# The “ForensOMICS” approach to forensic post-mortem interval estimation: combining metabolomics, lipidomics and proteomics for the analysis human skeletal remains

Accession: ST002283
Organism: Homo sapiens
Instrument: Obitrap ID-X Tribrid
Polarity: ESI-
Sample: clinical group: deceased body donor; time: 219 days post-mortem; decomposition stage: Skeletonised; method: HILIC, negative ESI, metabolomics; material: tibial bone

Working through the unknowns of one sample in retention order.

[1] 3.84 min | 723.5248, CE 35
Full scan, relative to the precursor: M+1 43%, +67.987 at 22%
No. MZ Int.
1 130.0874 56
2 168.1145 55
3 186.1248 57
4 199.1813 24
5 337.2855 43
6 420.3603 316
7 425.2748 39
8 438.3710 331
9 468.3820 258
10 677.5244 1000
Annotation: Tentative formulas, best first: C39H71N4O8-, score 0.11. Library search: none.

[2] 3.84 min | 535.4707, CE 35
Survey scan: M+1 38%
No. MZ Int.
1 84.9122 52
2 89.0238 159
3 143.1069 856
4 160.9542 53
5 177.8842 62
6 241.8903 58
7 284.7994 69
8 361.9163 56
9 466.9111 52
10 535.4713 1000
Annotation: C34H63O4-; most likely C34H64O4 as [M-H]-. No structure assigned. This scan alone may not settle the call. (p = 0.80).
Structure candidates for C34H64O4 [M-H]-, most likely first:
  9-octanoyloxyhexacos-15-enoic acid, CCCCCCCCCCC=CCCCCCC(CCCCCCCC(=O)O)OC(=O)CCCCCCC: 33%
  something else: 67%
Annotated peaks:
  535.4713 precursor
  143.1069 C8H15O2-
  89.0238 C3H5O3-

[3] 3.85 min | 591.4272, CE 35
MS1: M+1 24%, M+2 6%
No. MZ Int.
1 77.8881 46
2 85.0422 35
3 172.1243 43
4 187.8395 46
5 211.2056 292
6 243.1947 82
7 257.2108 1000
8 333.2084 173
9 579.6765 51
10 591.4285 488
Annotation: Tentative formulas, best first: C35H59O7-, score 0.48. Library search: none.

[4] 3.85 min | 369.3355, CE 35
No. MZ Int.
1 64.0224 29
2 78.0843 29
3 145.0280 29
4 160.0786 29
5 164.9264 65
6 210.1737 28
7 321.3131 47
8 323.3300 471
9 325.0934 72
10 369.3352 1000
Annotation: The ion is C23H45O3-. Likely class: Fatty Acyls. This scan alone may not settle the call. (p = 0.91) The spectrum may be mixed.
Annotated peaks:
  369.3352 precursor
  323.3300 C22H43O- (loss of CH2O2)
  321.3131 C22H41O- (loss of CH4O2)

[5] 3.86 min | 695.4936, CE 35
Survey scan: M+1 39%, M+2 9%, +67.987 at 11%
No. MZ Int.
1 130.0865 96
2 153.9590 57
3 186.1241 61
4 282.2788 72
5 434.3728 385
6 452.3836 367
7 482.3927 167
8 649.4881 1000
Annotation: Tentative composition C37H67N4O8-. (p = 0.62).
Annotated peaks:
  649.4881 C36H65N4O6- (loss of CH2O2)
  482.3927 C27H52N3O4-
  434.3728 C26H48N3O2-
  282.2788 C18H36NO-
  186.1241 C8H16N3O2-
  130.0865 C6H12NO2-

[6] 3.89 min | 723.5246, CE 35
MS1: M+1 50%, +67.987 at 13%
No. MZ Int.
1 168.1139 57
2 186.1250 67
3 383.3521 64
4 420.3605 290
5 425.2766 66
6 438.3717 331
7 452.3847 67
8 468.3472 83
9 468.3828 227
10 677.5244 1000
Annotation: Tentative formulas, best first: C39H71N4O8-, score 0.10. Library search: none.

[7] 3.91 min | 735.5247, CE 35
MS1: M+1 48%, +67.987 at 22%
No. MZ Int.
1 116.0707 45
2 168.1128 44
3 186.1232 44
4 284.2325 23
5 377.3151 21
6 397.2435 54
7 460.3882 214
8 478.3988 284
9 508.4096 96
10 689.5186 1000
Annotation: Precursor loses CH2O2 to 689.5186. Tentative formulas, best first: C40H71N4O8-, score 0.12. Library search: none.

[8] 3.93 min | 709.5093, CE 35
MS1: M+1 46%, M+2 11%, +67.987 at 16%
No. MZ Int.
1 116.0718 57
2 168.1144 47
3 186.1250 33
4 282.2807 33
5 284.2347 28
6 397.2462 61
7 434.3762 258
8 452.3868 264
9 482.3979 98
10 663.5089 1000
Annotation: Tentative formulas, best first: C38H69N4O8-, score 0.11. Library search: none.

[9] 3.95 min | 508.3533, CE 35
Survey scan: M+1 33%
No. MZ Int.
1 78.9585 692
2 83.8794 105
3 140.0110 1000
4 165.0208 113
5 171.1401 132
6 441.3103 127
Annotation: Tentatively CC(C)CCCC(C)C1CCC2C3CC=C4CC(OP(=O)(O)OCCN)CCC4(C)C3CCC12C or a related isomer (C29H52NO4P, [M-H]-). (p = 0.62).
Structure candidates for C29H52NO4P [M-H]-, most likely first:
  CC(C)CCCC(C)C1CCC2C3CC=C4CC(OP(=O)(O)OCCN)CCC4(C)C3CCC12C: 32%
  something else: 68%
Annotated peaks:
  441.3103 C25H46O4P- (loss of C4H5N)
  140.0110 C2H7NO4P-
  78.9585 O3P-

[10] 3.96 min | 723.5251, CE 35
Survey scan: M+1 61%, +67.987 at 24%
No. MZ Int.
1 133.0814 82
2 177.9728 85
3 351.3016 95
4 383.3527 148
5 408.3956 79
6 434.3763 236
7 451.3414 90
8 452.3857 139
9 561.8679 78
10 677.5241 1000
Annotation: Tentative formulas, best first: C39H71N4O8-, score 0.09. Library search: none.

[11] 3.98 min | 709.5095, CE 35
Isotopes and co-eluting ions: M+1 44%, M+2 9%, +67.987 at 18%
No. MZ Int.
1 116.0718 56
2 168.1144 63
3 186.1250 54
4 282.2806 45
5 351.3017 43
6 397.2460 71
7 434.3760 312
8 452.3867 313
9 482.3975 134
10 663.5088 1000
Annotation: Tentative formulas, best first: C38H69N4O8-, score 0.12. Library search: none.

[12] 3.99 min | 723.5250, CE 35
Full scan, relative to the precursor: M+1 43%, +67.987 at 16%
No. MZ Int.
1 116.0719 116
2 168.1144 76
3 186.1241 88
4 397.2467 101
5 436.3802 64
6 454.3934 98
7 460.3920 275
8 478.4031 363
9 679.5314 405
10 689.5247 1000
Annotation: Precursor loses CO2 to 679.5314. Tentative formulas, best first: C39H71N4O8-, score 0.09. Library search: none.

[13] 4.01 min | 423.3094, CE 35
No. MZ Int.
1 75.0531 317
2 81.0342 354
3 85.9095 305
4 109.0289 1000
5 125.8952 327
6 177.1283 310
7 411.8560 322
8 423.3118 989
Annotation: Tentative composition C25H43O5-. This scan alone may not settle the call. (p = 0.70).
Annotated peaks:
  423.3118 precursor
  177.1283 C12H17O-
  109.0289 C6H5O2-
  81.0342 C5H5O-

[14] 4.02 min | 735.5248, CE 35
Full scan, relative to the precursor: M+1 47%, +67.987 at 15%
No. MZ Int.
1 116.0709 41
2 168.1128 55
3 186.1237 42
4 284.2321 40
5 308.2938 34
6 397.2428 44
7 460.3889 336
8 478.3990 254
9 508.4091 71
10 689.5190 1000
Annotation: Precursor loses CH2O2 to 689.5190. Tentative formulas, best first: C40H71N4O8-, score 0.14. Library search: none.

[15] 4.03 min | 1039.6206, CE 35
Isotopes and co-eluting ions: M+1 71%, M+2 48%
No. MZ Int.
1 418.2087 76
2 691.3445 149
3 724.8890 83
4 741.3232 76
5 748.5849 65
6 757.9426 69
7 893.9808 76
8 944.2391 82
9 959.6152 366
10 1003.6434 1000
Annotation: Precursor loses HCl to 1003.6434. Formula: undetermined. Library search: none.

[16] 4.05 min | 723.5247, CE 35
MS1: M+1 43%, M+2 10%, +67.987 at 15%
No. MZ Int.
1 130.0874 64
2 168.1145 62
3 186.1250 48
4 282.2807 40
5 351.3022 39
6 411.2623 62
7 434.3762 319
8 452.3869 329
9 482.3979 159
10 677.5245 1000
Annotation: Tentative composition C39H71N4O8-. (p = 0.61).
Annotated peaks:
  677.5245 C38H69N4O6- (loss of CH2O2)
  434.3762 C26H48N3O2-
  411.2623 C20H35N4O5-
  282.2807 C18H36NO-
  186.1250 C8H16N3O2-
  168.1145 C8H14N3O-
  130.0874 C6H12NO2-

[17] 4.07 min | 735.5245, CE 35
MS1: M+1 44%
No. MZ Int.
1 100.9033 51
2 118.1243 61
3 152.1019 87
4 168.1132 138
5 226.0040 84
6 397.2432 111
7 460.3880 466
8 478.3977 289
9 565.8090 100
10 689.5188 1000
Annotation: Precursor loses CH2O2 to 689.5188. Formula: undetermined. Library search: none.

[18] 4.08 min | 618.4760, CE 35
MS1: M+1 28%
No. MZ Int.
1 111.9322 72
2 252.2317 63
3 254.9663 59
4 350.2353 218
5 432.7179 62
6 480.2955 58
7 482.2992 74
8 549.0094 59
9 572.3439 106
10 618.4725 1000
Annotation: Tentative composition C34H68NO6S-. This scan alone may not settle the call.

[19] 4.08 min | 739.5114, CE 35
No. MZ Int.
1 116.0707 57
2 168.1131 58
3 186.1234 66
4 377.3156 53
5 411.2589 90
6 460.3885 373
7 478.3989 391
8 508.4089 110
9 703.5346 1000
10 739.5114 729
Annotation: Precursor loses HCl to 703.5346. Formula: undetermined. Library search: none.

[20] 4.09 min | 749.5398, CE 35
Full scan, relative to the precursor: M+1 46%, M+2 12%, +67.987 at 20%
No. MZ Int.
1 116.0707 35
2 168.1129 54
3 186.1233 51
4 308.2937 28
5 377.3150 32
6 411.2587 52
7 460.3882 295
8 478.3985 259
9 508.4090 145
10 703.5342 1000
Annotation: Tentative composition C41H73N4O8-. (p = 0.55).
Annotated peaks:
  703.5342 C40H71N4O6- (loss of CH2O2)
  478.3985 C28H52N3O3-
  460.3882 C28H50N3O2-
  411.2587 C20H35N4O5-
  186.1233 C8H16N3O2-
  168.1129 C8H14N3O-

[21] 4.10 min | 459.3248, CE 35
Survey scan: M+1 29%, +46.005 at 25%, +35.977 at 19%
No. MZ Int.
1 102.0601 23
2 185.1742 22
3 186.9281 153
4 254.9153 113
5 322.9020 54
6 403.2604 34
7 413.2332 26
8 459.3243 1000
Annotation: Tentative composition C32H43O2-. Another ion of the same compound would help confirm this.

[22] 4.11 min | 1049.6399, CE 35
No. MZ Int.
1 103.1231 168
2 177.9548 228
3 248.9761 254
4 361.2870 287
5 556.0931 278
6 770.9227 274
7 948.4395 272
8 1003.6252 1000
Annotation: Precursor loses CH2O2 to 1003.6252. Formula: undetermined. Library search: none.

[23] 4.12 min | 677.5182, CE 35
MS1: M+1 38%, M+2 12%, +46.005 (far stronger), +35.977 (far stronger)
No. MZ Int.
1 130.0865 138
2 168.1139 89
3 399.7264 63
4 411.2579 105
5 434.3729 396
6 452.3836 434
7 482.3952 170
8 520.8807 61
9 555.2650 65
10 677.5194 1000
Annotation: Tentative composition C38H69N4O6-. Another ion of the same compound would help confirm this. (p = 0.71).
Annotated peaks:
  677.5194 precursor
  434.3729 C26H48N3O2-
  411.2579 C20H35N4O5-
  168.1139 C8H14N3O-
  130.0865 C6H12NO2-

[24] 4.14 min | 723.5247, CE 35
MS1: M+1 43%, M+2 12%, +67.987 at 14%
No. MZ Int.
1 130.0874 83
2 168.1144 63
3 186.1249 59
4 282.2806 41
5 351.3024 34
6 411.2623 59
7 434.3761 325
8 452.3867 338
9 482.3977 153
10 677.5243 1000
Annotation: Tentative composition C39H71N4O8-. (p = 0.61).
Annotated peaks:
  677.5243 C38H69N4O6- (loss of CH2O2)
  434.3761 C26H48N3O2-
  411.2623 C20H35N4O5-
  282.2806 C18H36NO-
  186.1249 C8H16N3O2-
  168.1144 C8H14N3O-
  130.0874 C6H12NO2-

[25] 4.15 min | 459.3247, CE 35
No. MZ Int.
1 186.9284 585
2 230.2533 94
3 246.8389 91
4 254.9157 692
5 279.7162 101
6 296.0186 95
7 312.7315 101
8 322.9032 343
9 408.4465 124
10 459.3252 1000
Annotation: Tentative composition C32H43O2-. Another ion of the same compound would help confirm this. Much of the strong signal is not assigned to this ion. The spectrum may be mixed.

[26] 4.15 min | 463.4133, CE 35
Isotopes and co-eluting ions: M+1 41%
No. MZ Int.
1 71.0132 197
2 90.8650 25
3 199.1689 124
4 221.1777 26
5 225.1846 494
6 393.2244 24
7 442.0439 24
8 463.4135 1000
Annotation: Tentative composition C30H55O3-. (p = 0.52).
Annotated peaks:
  463.4135 precursor
  225.1846 C14H25O2-
  199.1689 C12H23O2-
  71.0132 C3H3O2-

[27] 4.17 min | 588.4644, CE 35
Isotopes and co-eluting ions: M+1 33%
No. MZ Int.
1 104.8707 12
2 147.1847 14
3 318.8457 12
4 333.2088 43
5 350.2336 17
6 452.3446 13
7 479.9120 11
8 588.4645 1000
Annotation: The ion is C33H66NO5S-. This scan alone may not settle the call.

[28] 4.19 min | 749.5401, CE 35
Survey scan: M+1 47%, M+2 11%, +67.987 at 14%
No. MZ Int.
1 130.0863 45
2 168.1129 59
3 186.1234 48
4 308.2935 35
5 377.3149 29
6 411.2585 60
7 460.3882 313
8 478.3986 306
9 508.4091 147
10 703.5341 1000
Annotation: Tentative composition C41H73N4O8-. (p = 0.55).
Annotated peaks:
  703.5341 C40H71N4O6- (loss of CH2O2)
  478.3986 C28H52N3O3-
  460.3882 C28H50N3O2-
  411.2585 C20H35N4O5-
  186.1234 C8H16N3O2-
  168.1129 C8H14N3O-
  130.0863 C6H12NO2-

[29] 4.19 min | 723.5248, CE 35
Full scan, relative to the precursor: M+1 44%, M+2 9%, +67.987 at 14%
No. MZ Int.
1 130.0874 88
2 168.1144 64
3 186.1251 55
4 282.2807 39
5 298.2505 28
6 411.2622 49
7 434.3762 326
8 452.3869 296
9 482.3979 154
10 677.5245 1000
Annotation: Tentative composition C39H71N4O8-. (p = 0.61).
Annotated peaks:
  677.5245 C38H69N4O6- (loss of CH2O2)
  434.3762 C26H48N3O2-
  411.2622 C20H35N4O5-
  186.1251 C8H16N3O2-
  168.1144 C8H14N3O-
  130.0874 C6H12NO2-

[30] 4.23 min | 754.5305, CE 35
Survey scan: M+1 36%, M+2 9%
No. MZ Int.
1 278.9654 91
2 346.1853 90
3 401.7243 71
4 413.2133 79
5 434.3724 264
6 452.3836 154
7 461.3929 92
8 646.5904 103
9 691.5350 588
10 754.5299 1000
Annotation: Tentative formulas, best first: C42H78NO6P2-, score 0.43. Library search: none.

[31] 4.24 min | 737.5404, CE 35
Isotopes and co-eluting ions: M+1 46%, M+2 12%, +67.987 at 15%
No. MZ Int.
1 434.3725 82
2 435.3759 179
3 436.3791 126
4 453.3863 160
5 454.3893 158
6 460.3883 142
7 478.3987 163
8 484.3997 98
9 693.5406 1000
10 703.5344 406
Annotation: The ion is C40H73N4O8-. This scan alone may not settle the call.

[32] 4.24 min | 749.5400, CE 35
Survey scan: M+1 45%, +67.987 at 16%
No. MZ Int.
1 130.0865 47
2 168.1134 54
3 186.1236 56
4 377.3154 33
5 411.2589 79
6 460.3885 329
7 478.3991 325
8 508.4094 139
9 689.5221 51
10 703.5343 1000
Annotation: Tentative composition C41H73N4O8-. (p = 0.55).
Annotated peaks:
  703.5343 C40H71N4O6- (loss of CH2O2)
  689.5221 C39H69N4O6- (loss of C2H4O2)
  460.3885 C28H50N3O2-
  411.2589 C20H35N4O5-
  186.1236 C8H16N3O2-
  168.1134 C8H14N3O-
  130.0865 C6H12NO2-

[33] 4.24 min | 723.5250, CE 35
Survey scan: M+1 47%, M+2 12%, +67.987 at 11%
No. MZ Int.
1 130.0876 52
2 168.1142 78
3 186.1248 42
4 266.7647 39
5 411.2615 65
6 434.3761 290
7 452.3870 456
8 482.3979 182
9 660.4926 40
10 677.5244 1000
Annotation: Tentative composition C39H71N4O8-. (p = 0.61).
Annotated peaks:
  677.5244 C38H69N4O6- (loss of CH2O2)
  660.4926 C38H66N3O6- (loss of CH5NO2)
  434.3761 C26H48N3O2-
  411.2615 C20H35N4O5-
  186.1248 C8H16N3O2-
  168.1142 C8H14N3O-
  130.0876 C6H12NO2-

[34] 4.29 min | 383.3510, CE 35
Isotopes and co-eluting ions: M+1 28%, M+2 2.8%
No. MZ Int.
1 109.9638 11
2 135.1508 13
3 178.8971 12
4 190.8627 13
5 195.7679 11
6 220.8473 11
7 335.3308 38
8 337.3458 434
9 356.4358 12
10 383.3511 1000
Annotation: Tentative composition C24H47O3-. (p = 0.79).
Annotated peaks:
  383.3511 precursor
  337.3458 C23H45O- (loss of CH2O2)
  335.3308 C23H43O- (loss of CH4O2)
